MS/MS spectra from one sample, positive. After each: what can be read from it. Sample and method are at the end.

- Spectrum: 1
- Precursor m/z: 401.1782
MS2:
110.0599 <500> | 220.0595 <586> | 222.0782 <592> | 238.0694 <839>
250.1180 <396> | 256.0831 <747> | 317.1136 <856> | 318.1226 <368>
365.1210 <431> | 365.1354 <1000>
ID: No confident formula. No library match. Observed at 4.5 min.

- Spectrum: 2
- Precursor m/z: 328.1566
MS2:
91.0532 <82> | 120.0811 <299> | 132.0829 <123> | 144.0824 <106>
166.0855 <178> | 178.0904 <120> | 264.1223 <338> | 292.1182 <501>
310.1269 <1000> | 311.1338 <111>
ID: Tentative composition C19H22NO4+. Much of the strong signal is not assigned to this ion. Observed at 5.3 min.

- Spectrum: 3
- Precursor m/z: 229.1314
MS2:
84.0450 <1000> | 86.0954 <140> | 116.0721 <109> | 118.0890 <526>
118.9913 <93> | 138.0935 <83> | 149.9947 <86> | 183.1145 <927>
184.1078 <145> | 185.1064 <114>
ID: Precursor loses CH3NO to 184.1078. Low-mass fragments fit 116.0721 C5H10NO2+, 86.0954 C5H12N+, 84.0450 C4H6NO+. Often a marker: 84.0450 (glutamate or glutamine fragment); isomers are possible. No confident formula. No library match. Observed at 6.2 min.

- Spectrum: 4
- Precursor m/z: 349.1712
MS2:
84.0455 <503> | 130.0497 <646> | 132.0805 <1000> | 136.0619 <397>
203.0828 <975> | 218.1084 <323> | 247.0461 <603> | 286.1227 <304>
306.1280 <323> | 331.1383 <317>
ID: Low-mass fragments fit 84.0455 C4H6NO+. Often a marker: 84.0455 (glutamate or glutamine fragment); isomers are possible. No confident formula. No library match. Observed at 5.4 min.

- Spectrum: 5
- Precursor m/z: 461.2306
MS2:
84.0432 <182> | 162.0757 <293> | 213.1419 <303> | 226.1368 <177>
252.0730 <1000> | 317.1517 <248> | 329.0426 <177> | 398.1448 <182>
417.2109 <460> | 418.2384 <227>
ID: No confident formula. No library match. Observed at 5.2 min.

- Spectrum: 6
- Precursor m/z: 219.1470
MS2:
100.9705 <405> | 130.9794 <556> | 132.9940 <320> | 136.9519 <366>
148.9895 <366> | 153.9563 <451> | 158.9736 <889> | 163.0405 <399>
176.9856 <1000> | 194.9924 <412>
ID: No confident formula. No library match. Observed at 5.1 min.

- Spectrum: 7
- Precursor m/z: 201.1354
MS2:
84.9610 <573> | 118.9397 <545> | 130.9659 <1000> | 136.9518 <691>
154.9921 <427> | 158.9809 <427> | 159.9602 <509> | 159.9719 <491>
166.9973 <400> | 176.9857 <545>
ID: No confident formula. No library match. Observed at 2.8 min.

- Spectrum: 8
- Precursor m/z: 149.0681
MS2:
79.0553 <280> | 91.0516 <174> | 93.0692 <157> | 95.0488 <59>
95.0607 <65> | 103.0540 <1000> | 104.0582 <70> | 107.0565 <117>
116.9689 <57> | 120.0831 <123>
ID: Precursor loses C2H2O to 107.0565. Low-mass fragments fit 79.0553 C6H7+. No confident formula. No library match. Observed at 4.9 min.

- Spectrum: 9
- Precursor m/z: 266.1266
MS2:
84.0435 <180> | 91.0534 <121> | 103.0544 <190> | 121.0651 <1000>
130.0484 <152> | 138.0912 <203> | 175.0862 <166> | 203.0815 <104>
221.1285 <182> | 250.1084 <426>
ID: No confident formula. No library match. Observed at 5.8 min.

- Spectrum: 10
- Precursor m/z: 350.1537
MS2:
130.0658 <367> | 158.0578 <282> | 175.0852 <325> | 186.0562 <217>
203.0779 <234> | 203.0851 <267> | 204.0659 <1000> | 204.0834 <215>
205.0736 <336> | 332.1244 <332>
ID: Formula candidates: C20H20N3O3+ (score 0.76, explains 86%); C17H24N3O3S+ (score 0.19, explains 94%). The first would be C20H19N3O3 as [M+H]+. Assuming C20H20N3O3+: fragments: 204.0834 C15H10N+, 204.0659 C11H10NO3+, 203.0851 C16H11+, 186.0562 C11H8NO2+, 175.0852 C10H11N2O+, 158.0578 C5H8N3O3+, 130.0658 C9H8N+. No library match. Observed at 6.0 min.

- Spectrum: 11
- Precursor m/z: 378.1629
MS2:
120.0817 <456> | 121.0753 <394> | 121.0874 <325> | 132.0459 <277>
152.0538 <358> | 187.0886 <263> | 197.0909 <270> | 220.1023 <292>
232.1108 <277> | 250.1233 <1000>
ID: No confident formula. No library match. Observed at 4.9 min.

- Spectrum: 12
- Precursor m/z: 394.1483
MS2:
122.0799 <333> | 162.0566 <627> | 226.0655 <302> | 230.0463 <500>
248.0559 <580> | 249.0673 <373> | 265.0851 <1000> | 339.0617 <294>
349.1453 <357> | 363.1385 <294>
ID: Low-mass fragments fit 122.0799 C4H12NO3+. No confident formula. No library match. Observed at 5.5 min.

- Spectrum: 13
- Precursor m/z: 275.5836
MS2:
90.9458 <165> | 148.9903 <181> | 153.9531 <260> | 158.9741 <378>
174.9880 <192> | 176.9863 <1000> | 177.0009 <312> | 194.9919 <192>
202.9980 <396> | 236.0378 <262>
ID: No confident formula. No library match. Observed at 3.2 min.

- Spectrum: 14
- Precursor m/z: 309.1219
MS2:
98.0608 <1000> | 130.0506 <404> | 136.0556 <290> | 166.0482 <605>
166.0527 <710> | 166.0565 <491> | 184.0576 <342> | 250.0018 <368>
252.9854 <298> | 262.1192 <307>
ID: Tentative composition C16H18N2NaO3+. This ion alone may not settle the call. Observed at 4.1 min.

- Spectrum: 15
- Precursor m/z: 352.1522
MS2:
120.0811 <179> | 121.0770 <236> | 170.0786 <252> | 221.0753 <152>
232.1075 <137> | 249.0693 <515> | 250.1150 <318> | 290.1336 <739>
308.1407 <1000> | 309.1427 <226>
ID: No confident formula. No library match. Observed at 4.8 min.
